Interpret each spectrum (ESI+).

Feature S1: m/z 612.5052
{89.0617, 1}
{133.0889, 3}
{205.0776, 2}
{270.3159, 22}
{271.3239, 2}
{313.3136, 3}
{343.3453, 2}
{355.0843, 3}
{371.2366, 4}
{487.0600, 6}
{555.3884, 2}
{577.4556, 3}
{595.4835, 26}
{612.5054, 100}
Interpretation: Best ion formula, uncertain: C32H70NO9+. This scan alone may not settle the call. RT 3.4 min.

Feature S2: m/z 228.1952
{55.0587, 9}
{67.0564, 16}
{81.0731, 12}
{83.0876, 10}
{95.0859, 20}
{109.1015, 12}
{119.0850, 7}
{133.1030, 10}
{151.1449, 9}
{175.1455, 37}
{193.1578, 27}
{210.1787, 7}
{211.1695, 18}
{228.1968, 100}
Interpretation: The ion is C13H26NO2+. RT 3.3 min.

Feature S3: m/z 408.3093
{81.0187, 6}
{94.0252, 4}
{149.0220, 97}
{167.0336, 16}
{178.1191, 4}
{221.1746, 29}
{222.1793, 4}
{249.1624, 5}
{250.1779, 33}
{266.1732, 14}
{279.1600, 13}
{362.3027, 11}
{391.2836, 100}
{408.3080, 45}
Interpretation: Ion C24H42NO4+, likely [M+NH4]+ of C24H38O4; structure open. Likely class: Benzene and substituted derivatives. RT 3.3 min.
Ranked candidates for C24H38O4 [M+NH4]+: 0.30 Bis(2-ethylhexyl) terephthalate, CCCCC(CC)COC(=O)c1ccc(C(=O)OCC(CC)CCCC)cc1; 0.09 bis(2-ethylhexyl) benzene-1,3-dicarboxylate, CCCCC(CC)COC(=O)c1cccc(C(=O)OCC(CC)CCCC)c1; 0.06 dioctyl benzene-1,4-dicarboxylate, CCCCCCCCOC(=O)c1ccc(C(=O)OCCCCCCCC)cc1; 0.04 bis(6-methylheptyl) benzene-1,3-dicarboxylate, CC(C)CCCCCOC(=O)c1cccc(C(=O)OCCCCCC(C)C)c1; 0.04 dioctyl benzene-1,3-dicarboxylate, CCCCCCCCOC(=O)c1cccc(C(=O)OCCCCCCCC)c1; 0.47 something else
Annotated peaks: 81.0187 = CH5O4+; 167.0336 = C8H7O4+; 221.1746 = C11H25O4+; 266.1732 = C15H24NO3+; 279.1600 = C16H23O4+; 362.3027 = C23H40NO2+ (loss of CH2O2); 391.2836 = C24H39O4+ (loss of NH3); 408.3080 = C24H42NO4+ (precursor)

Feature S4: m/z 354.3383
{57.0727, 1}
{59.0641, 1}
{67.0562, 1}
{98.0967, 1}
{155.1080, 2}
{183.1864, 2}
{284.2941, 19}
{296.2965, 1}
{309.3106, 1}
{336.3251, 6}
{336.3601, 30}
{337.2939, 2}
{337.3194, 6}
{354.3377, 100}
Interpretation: The ion is C22H44NO2+. This scan alone may not settle the call. RT 3.4 min.

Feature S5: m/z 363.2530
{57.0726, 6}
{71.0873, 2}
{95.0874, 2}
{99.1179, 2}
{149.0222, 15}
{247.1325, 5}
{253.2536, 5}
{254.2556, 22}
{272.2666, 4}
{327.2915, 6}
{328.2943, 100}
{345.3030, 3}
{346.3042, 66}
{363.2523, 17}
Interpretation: Best ion formula, uncertain: C22H35O4+. Much of the strong signal is not assigned to this ion. RT 3.1 min.

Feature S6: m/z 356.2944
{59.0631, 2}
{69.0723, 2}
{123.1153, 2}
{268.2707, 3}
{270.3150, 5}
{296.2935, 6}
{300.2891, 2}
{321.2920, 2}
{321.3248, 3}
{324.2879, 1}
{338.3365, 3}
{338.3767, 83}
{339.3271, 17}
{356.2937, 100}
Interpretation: The ion is C22H39NNaO+. Another ion of the same compound would help confirm this. RT 3.3 min.

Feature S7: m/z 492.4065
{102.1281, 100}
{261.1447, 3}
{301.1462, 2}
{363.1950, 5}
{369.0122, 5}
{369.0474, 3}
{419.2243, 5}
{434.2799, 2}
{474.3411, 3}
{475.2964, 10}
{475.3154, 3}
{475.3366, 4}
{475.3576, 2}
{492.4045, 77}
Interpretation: Best ion formula, uncertain: C30H54NO4+. This scan alone may not settle the call. RT 3.5 min.
Annotated peaks: 102.1281 = C6H16N+; 492.4045 = C30H54NO4+ (precursor)

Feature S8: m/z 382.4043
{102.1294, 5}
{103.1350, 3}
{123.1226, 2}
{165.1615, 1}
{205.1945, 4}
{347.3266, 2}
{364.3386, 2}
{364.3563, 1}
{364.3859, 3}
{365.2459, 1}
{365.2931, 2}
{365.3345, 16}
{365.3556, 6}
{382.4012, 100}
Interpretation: No confident match or formula. RT 3.1 min.

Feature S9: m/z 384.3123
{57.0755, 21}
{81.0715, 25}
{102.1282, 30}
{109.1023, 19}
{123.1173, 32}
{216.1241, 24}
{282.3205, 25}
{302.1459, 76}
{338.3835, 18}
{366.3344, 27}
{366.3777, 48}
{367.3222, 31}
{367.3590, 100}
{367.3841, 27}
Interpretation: Best ion formula, uncertain: C22H42NO4+. RT 3.1 min.

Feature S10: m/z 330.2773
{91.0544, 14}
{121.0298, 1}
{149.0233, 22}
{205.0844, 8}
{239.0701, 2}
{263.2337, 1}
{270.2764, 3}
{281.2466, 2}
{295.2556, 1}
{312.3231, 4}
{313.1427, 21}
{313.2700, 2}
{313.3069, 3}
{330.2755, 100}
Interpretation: The ion is C20H37NNaO+. Another ion of the same compound would help confirm this. RT 2.9 min.

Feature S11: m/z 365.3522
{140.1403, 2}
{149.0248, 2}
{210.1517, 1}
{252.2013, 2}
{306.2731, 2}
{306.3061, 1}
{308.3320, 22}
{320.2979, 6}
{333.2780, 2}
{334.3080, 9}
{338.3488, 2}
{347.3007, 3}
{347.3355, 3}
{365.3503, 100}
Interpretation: The ion is C23H45N2O+. This scan alone may not settle the call. RT 3.4 min.

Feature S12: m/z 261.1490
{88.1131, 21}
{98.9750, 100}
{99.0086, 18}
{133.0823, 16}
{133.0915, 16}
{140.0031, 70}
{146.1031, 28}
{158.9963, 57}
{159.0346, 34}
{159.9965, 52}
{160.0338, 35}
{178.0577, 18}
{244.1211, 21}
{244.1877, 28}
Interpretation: Precursor loses NH3 to 244.1211. Fragments with one fitting formula: 99.0086 C4H3O3+, 88.1131 C5H14N+. RT 3.3 min.

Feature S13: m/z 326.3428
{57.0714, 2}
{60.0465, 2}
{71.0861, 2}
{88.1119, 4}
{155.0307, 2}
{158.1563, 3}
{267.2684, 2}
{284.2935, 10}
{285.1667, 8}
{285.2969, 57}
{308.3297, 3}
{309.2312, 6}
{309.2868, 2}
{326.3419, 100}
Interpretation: The ion is C21H44NO+. RT 3.4 min.

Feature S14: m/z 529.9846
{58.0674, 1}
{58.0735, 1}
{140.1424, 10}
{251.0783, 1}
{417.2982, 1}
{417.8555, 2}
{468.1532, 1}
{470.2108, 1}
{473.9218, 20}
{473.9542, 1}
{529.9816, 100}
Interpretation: Precursor loses C4H8 to 473.9218. Fragments with one fitting formula: 140.1424 C9H18N+. RT 3.2 min.

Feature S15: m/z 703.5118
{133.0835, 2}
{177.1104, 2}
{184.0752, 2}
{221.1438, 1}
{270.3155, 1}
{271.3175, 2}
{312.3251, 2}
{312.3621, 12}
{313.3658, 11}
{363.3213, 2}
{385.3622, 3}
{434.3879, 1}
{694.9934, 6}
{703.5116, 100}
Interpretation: Best ion formula, uncertain: C40H72NaO8+. Another ion of the same compound would help confirm this. RT 3.4 min.

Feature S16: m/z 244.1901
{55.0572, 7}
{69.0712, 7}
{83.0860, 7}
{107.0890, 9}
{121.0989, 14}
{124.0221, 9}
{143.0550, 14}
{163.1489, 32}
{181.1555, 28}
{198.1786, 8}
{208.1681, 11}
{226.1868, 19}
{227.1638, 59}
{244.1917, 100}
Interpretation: The ion is C13H26NO3+. This scan alone may not settle the call. RT 3.3 min.

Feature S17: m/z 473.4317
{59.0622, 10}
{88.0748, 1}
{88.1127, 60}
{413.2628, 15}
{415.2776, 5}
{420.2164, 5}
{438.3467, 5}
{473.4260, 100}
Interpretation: Formula candidates: C27H57N2O4+, score 0.18. Fragments with one fitting formula: 88.1127 C5H14N+. RT 3.1 min.

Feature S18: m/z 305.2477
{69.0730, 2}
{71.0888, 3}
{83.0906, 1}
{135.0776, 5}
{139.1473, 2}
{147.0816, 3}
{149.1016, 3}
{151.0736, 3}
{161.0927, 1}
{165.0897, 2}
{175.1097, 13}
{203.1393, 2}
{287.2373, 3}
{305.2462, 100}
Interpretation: The ion is C20H33O2+. This scan alone may not settle the call. RT 3.0 min.

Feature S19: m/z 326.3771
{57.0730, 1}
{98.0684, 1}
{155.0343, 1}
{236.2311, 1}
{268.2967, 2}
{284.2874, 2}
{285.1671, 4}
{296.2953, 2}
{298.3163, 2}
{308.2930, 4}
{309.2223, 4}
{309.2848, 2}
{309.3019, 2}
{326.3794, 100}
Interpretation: Best ion formula, uncertain: C22H48N+. This scan alone may not settle the call. RT 3.1 min.

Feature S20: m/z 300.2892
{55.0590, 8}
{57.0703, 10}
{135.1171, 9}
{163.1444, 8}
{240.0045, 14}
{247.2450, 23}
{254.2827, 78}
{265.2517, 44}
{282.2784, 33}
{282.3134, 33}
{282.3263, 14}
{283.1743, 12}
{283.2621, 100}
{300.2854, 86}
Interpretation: Formula candidates: C18H38NO2+, score 0.88. Top candidate: [M+H]+ of C18H37NO2. Under C18H38NO2+: peaks explained: 283.2621 C18H35O2+, 282.2784 C18H36NO+, 265.2517 C18H33O+, 254.2827 C17H36N+, 135.1171 C10H15+, 57.0703 C4H9+. Precursor loses NH3 to 283.2621, H2O to 282.2784, H2O + NH3 to 265.2517, CH2O2 to 254.2827. RT 3.1 min.

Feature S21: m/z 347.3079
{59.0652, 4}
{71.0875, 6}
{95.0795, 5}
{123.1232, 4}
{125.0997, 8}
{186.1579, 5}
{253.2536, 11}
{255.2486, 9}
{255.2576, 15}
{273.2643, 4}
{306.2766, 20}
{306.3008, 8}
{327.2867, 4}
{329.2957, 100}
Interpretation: Formula candidates: C22H39N2O+, score 0.57. Top candidate: [M+H]+ of C22H38N2O. Under C22H39N2O+: main product ions: 329.2957 C22H37N2+, 253.2536 C17H33O+. Precursor loses H2O to 329.2957. RT 3.2 min.

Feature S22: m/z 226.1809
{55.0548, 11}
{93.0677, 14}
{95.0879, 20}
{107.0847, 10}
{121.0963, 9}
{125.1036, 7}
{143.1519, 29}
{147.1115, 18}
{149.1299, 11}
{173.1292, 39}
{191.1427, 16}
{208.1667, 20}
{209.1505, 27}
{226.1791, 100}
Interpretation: The ion is C13H24NO2+. This scan alone may not settle the call. RT 3.3 min.

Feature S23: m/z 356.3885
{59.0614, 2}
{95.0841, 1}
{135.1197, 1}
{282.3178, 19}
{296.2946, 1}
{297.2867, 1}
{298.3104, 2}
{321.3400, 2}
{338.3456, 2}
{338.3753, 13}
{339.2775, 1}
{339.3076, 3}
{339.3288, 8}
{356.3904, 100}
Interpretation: Best ion formula, uncertain: C23H50NO+. This scan alone may not settle the call. RT 3.0 min.

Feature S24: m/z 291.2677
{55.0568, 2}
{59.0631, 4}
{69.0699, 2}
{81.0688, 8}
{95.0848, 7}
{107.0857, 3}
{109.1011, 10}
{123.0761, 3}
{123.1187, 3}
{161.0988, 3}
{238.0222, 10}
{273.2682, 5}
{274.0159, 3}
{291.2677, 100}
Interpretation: Best ion formula, uncertain: C20H35O+. RT 2.9 min.

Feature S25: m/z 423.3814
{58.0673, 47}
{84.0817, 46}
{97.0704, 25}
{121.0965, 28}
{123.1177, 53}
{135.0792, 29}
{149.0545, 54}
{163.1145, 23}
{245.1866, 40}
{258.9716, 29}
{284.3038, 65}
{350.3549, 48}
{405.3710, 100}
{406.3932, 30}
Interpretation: Precursor loses H2O to 405.3710. Fragments with one fitting formula: 123.1177 C9H15+, 121.0965 C4H13N2O2+, 84.0817 C5H10N+. Often a marker: 84.0817 (lysine or pipecolate immonium); isomers are possible. RT 3.1 min.

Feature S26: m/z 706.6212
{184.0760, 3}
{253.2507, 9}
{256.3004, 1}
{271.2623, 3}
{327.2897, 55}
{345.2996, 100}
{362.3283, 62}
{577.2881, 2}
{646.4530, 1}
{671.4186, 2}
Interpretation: A weak lead: MG 17:0, C20H40O4, [2M+NH4]+. Another ion of the same compound would help confirm this. RT 3.2 min.
Annotated peaks: 327.2897 = C20H39O3+; 345.2996 = C20H41O4+; 362.3283 = C20H44NO4+

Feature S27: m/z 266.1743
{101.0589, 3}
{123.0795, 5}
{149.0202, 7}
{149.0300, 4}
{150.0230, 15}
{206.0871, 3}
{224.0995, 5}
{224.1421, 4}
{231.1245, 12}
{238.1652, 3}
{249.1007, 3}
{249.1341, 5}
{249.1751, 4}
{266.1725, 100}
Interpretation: Best ion formula, uncertain: C13H25NNaO3+. Another ion of the same compound would help confirm this. RT 3.3 min.

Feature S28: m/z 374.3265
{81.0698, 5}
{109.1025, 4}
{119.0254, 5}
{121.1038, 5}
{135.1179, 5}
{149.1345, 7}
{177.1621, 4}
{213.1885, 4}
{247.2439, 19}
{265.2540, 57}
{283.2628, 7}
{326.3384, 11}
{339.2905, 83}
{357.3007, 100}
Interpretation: Likely the lipid MG 18:1 (C21H40O4, [M+NH4]+). RT 2.9 min.
Annotated peaks: 81.0698 = C6H9+; 265.2540 = C18H33O+; 283.2628 = C18H35O2+ (loss of C3H9NO2); 339.2905 = C21H39O3+ (loss of H2O + NH3); 357.3007 = C21H41O4+ (loss of NH3)

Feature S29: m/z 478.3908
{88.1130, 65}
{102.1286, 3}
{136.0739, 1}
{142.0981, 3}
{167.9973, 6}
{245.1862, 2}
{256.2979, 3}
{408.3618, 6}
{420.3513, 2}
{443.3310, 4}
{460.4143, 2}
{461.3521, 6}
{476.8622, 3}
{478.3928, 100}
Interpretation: Formula candidates: C29H52NO4+, score 0.64. Under C29H52NO4+: peaks explained: 102.1286 C6H16N+, 88.1130 C5H14N+. RT 2.9 min.

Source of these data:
Organism: Mus musculus
Study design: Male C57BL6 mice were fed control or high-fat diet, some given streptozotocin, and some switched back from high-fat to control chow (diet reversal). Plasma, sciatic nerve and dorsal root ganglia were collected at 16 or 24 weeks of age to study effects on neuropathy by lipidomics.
Run details: strain: C57BL/6; time: 24 weeks of age; material: dorsal root ganglia; treatment: high-fat diet plus streptozotocin, diet reversed to control
Study: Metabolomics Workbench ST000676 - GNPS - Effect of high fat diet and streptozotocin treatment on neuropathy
